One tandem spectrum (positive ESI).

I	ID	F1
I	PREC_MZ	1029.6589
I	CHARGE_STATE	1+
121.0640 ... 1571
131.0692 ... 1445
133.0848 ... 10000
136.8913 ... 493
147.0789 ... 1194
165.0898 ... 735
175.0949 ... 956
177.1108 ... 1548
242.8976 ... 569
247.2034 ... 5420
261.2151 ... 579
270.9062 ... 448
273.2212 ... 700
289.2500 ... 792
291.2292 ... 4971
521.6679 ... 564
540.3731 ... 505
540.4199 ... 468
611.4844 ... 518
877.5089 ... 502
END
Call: Low-mass fragments fit 133.0848 C6H13O3+, 131.0692 C6H11O3+, 121.0640 C8H9O+. Commonly read as 133.0848 (polyethylene glycol unit), though other structures fit. No confident formula. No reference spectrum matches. RT 814 s.

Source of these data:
Sample origin: Homo sapiens
Instrument: LTQ Orbitrap Velos
Study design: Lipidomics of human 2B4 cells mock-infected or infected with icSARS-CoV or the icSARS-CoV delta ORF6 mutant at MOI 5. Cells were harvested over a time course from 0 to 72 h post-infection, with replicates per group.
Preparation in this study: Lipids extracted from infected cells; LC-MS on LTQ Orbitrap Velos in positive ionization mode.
Sample: method: lipidomics, positive ionization, LTQ Orbitrap Velos; time: 60 h post-infection; material: cells; treatment: mock infection; strain: 2B4; dose: MOI 5
Dataset: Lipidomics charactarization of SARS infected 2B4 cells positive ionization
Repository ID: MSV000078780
